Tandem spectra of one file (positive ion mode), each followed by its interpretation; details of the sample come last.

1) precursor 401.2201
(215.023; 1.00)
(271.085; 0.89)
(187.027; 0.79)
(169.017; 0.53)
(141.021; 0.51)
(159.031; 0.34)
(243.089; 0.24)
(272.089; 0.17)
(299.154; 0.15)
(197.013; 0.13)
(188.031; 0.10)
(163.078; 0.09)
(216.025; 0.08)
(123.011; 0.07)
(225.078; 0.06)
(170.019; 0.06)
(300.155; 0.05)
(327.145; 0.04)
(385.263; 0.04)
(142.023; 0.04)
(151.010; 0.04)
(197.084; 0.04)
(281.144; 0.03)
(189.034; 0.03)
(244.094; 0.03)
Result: C20H33O8+; most likely C20H32O8 as [M+H]+. No structure assigned. It comes off at 377 s.

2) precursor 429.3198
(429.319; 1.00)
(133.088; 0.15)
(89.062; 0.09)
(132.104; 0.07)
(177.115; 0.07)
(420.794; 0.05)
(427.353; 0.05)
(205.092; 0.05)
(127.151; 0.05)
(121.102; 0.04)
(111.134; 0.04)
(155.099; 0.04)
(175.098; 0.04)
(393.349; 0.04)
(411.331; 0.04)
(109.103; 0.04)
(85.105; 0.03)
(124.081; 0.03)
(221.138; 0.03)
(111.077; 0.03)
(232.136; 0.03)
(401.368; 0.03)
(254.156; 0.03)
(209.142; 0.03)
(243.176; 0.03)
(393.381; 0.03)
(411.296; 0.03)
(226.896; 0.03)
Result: Best ion formula, uncertain: C22H46NaO6+. Another ion of the same compound would help confirm this. It comes off at 391 s.

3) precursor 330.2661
(149.062; 1.00) = C9H9O2+
(268.267; 0.35) = C17H34NO+ loss of CH2O3
(295.229; 0.19) = C18H31O3+ loss of H2O + NH3
(195.142; 0.14)
(125.097; 0.13) = C8H13O+
(296.230; 0.11)
(251.202; 0.09) = C16H27O2+ loss of C2H9NO2
(277.215; 0.09)
(137.137; 0.09)
(315.118; 0.08)
(105.035; 0.08) = C7H5O+
(294.212; 0.08)
(269.265; 0.08)
(97.065; 0.07) = C6H9O+
(181.159; 0.07) = C12H21O+
(279.232; 0.07)
(293.219; 0.06)
(328.362; 0.06)
(213.144; 0.06)
(123.089; 0.06)
(133.102; 0.06) = C10H13+
(219.096; 0.06)
(105.079; 0.05)
(173.085; 0.05)
(310.215; 0.05)
(259.255; 0.05)
(124.121; 0.05)
(95.087; 0.05) = C7H11+
Result: Best ion formula, uncertain: C18H36NO4+. Confidence 0.84. It comes off at 318 s.

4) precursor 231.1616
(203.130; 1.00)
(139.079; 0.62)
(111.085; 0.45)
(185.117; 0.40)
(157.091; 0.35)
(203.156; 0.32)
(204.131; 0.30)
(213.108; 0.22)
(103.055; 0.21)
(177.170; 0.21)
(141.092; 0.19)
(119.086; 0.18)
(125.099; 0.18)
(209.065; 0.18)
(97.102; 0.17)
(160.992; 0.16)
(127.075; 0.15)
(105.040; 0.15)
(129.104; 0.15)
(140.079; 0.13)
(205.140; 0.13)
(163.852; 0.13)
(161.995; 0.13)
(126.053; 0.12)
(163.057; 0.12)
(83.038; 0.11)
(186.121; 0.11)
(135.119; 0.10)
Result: Losses from the precursor: C2H4 to 203.130. Low-mass fragments fit 97.102 C7H13+. It comes off at 313 s.

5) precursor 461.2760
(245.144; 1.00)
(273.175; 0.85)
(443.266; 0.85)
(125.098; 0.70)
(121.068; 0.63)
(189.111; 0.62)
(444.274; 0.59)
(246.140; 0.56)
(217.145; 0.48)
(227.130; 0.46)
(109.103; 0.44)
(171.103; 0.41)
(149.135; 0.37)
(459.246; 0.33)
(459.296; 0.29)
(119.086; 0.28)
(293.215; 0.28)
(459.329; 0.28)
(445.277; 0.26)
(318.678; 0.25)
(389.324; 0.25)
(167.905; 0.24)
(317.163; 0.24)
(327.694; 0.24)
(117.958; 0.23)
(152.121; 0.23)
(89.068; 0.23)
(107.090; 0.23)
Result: Losses from the precursor: H2O to 443.266. Low-mass fragments fit 149.135 C11H17+, 109.103 C8H13+. It comes off at 312 s.

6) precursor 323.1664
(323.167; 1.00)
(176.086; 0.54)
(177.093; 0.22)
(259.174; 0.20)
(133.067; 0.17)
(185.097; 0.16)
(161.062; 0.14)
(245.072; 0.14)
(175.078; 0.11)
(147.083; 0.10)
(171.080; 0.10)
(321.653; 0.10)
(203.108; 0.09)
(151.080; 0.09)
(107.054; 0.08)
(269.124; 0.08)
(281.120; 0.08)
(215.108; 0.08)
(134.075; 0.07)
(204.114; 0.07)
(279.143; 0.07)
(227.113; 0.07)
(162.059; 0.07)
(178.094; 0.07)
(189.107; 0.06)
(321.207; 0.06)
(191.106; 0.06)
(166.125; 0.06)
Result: Losses from the precursor: C3H6 to 281.120. Ranked ion formulas (unconfirmed): C21H23O3+ (score 0.86, explains 78%). Under C21H23O3+: main product ions: 281.120 C18H17O3+, 279.143 C19H19O2+, 215.108 C14H15O2+, 203.108 C13H15O2+, 185.097 C13H13O+, 175.078 C11H11O2+, 171.080 C12H11O+, 161.062 C10H9O2+, 147.083 C10H11O+, 133.067 C9H9O+. It comes off at 316 s.

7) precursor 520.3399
(184.076; 1.00)
(163.078; 0.53) = C10H11O2+
(520.339; 0.52) = precursor
(149.061; 0.17) = C9H9O2+
(517.327; 0.13)
(293.097; 0.13)
(185.083; 0.12) = C9H13O4+
(221.123; 0.11)
(265.115; 0.10)
(503.339; 0.09)
(518.355; 0.09)
(261.112; 0.09)
(233.194; 0.08) = C16H25O+
(337.279; 0.08)
(518.315; 0.08)
(285.172; 0.08)
(249.036; 0.07)
(241.110; 0.07)
(364.726; 0.07)
(312.168; 0.07)
(428.204; 0.07)
(334.090; 0.07)
(191.106; 0.07) = C12H15O2+
(105.036; 0.07)
(117.097; 0.07)
(223.121; 0.07)
(91.912; 0.07)
(164.080; 0.07)
Result: C26H51NO7P+; most likely C26H50NO7P as [M+H]+. No structure assigned. This scan alone may not settle the call. Confidence 0.79. It comes off at 344 s.

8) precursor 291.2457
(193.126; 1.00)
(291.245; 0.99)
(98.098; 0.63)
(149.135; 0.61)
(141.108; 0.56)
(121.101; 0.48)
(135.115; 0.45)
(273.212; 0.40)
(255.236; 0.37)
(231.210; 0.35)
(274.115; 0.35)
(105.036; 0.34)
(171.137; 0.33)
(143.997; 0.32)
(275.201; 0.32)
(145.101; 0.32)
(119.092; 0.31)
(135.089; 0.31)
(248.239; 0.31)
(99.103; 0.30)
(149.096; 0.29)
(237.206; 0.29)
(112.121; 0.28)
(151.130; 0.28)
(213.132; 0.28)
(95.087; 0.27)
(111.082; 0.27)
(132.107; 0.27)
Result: Losses from the precursor: HNCO to 248.239. Low-mass fragments fit 149.135 C11H17+, 98.098 C6H12N+, 95.087 C7H11+. It comes off at 346 s.

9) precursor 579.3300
(262.998; 1.00)
(180.990; 0.63) = C4H6O6P+
(579.331; 0.41) = precursor
(235.001; 0.35) = C7H8O7P+
(449.197; 0.23) = C20H34O9P+
(216.992; 0.20) = C7H6O6P+
(319.060; 0.20)
(505.258; 0.19) = C24H42O9P+ loss of C4H10O
(450.198; 0.16)
(577.420; 0.14)
(393.139; 0.14) = C16H26O9P+
(523.266; 0.13) = C24H44O10P+ loss of C4H8
(397.348; 0.12)
(506.263; 0.11)
(133.111; 0.11)
(237.054; 0.11)
(173.004; 0.10)
(236.005; 0.10)
(187.133; 0.10) = C10H19O3+
(244.988; 0.10) = C8H6O7P+
(576.408; 0.09)
(191.012; 0.09) = C6H8O5P+
(162.984; 0.09)
(188.143; 0.09)
(219.010; 0.09)
(577.378; 0.08)
(267.161; 0.08) = C15H23O4+
(337.065; 0.08)
Result: C28H52O10P+; most likely C28H51O10P as [M+H]+. No structure assigned. This scan alone may not settle the call. Confidence 0.73. It comes off at 451 s.
Ranked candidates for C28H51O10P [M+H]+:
CCCCOC(=O)CC(C(=O)OCCCC)P(=O)(OCCCC)C(CC(=O)OCCCC)C(=O)OCCCC (in silico), p=13%
something else, p=87%

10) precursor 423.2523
(180.993; 1.00) = C4H6O6P+
(423.252; 0.30) = precursor
(239.152; 0.30)
(133.091; 0.21)
(237.053; 0.21) = C8H14O6P+
(421.354; 0.18)
(162.983; 0.17)
(293.117; 0.16) = C12H22O6P+
(367.190; 0.15) = C16H32O7P+ loss of C4H8
(177.112; 0.12) = C8H17O4+
(311.129; 0.12) = C12H24O7P+
(349.183; 0.09) = C16H30O6P+ loss of C4H10O
(95.088; 0.09)
(195.129; 0.08)
(152.997; 0.07) = C3H6O5P+
(255.068; 0.07)
(163.984; 0.07)
(224.889; 0.07)
(191.105; 0.06)
(221.150; 0.06)
(199.023; 0.06)
(173.146; 0.06)
(361.208; 0.06)
(87.048; 0.06)
(109.063; 0.06)
(147.122; 0.06)
(159.106; 0.05)
(183.214; 0.05) = C13H27+
Result: Best ion formula, uncertain: C20H40O7P+. This scan alone may not settle the call. Confidence 0.72. It comes off at 426 s.
Ranked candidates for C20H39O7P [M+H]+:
dibutyl 2-dibutoxyphosphorylbutanedioate, CCCCOC(=O)CC(C(=O)OCCCC)P(=O)(OCCCC)OCCCC, p=25%
(1,4-dioctoxy-1,4-dioxobutan-2-yl)phosphonic acid, CCCCCCCCOC(=O)CC(C(=O)OCCCCCCCC)P(=O)(O)O, p=4%
something else, p=71%

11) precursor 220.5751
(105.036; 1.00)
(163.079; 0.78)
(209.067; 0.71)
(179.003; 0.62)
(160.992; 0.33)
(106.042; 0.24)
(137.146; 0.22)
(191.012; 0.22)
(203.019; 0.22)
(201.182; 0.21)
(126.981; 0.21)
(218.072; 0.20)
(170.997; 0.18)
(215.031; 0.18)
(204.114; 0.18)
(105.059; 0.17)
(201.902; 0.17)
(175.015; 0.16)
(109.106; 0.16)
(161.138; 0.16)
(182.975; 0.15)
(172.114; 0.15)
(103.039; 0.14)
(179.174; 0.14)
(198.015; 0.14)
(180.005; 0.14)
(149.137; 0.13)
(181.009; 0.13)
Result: Unknown. It comes off at 371 s.

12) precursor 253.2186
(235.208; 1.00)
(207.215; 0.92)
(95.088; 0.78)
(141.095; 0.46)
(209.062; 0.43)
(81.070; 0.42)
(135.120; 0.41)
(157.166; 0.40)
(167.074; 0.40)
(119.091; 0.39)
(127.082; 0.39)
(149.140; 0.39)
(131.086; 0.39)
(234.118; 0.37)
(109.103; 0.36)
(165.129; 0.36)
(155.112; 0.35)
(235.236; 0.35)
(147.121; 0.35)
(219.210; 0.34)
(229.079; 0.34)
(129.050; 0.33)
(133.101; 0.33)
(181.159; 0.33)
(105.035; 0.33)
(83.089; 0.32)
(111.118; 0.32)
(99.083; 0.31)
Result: Best ion formula, uncertain: C16H29O2+. Much of the strong signal is not assigned to this ion. It comes off at 374 s.

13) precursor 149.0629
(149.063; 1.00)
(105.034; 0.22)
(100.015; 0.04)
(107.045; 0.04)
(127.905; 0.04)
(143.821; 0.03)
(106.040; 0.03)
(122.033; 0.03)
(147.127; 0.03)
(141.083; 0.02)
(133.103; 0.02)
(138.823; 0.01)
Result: Not annotated. It comes off at 359 s.

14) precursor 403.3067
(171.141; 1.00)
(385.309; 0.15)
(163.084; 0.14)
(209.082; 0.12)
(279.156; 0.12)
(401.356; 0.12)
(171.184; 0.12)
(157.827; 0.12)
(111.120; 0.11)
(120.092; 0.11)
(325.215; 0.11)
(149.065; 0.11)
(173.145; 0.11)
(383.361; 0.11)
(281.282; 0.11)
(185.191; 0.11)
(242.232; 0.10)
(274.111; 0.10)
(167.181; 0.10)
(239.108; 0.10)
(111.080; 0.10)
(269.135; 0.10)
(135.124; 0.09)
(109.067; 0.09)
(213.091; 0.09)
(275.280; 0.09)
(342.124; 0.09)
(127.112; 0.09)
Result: Best ion formula, uncertain: C22H43O6+. This scan alone may not settle the call. It comes off at 446 s.

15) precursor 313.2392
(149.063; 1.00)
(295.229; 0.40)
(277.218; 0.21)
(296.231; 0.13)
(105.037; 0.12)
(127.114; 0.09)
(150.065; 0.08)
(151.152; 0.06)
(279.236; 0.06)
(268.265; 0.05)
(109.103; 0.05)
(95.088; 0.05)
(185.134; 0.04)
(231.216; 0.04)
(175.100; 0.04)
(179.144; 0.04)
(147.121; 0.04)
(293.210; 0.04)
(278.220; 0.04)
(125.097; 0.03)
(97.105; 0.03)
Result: Best ion formula, uncertain: C18H33O4+. This scan alone may not settle the call. Much of the strong signal is not assigned to this ion. It comes off at 319 s.

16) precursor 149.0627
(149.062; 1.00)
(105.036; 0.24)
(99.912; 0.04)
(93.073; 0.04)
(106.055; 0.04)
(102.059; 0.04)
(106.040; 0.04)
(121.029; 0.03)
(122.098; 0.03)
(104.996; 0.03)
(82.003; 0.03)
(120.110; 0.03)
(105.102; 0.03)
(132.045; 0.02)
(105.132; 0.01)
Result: Not annotated. It comes off at 433 s.

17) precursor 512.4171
(512.416; 1.00) = precursor
(495.389; 0.85) = C26H55O8+ loss of NH3
(133.089; 0.55)
(177.115; 0.19) = C8H17O4+
(89.063; 0.17)
(315.294; 0.17)
(496.394; 0.17)
(509.403; 0.15)
(121.066; 0.14) = C8H9O+
(131.072; 0.14) = C6H11O3+
(99.121; 0.13)
(117.091; 0.13) = C6H13O2+
(505.866; 0.13)
(265.164; 0.12) = C12H25O6+
(510.405; 0.12)
(327.207; 0.11) = C14H31O8+
(495.439; 0.10)
(155.103; 0.09)
(124.082; 0.09)
(127.152; 0.09)
(493.351; 0.09)
(102.069; 0.08)
(165.097; 0.08)
(85.103; 0.08) = C6H13+
(497.392; 0.08)
(309.189; 0.07)
(284.181; 0.07)
(510.352; 0.07)
Result: Best ion formula, uncertain: C26H58NO8+. Confidence 0.75. It comes off at 390 s.

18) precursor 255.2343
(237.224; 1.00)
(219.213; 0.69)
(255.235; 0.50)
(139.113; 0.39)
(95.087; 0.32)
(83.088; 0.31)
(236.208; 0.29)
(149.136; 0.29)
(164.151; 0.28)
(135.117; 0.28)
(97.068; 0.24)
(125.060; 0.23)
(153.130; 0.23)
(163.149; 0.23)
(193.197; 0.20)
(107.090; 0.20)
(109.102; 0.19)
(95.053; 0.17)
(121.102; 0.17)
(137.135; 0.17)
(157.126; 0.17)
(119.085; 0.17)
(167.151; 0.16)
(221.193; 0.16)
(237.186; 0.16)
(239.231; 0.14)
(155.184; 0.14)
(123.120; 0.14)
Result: Ion formula C16H31O2+; adduct and structure open. It comes off at 351 s.

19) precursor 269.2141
(205.198; 1.00) = C15H25+ loss of CH2O2 + H2O
(95.087; 0.49) = C7H11+
(251.204; 0.42) = C16H27O2+ loss of H2O
(233.193; 0.41) = C16H25O+ loss of 2 H2O
(269.214; 0.34) = precursor
(121.103; 0.30) = C9H13+
(122.106; 0.28)
(109.104; 0.28)
(135.121; 0.27)
(215.183; 0.24) = C16H23+ loss of 3 H2O
(123.120; 0.19)
(155.145; 0.18) = C10H19O+
(163.152; 0.18)
(206.203; 0.18)
(107.088; 0.17)
(97.068; 0.16)
(111.082; 0.16) = C7H11O+
(234.192; 0.16)
(217.202; 0.16)
(151.152; 0.15)
(251.239; 0.15)
(93.072; 0.14) = C7H9+
(131.087; 0.13) = C10H11+
(137.136; 0.13)
(222.187; 0.13)
(195.069; 0.12)
(111.119; 0.11) = C8H15+
(138.142; 0.11)
Result: Best ion formula, uncertain: C16H29O3+. Confidence 0.87. It comes off at 362 s.

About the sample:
Organism or sample type: Homo sapiens
Instrument: maXis
Preparation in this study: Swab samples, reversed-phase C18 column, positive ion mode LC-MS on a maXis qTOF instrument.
Sample metadata: method: C18 column, positive mode, maXis; material: skin swab, head
Dataset: Surferbiome Morocco
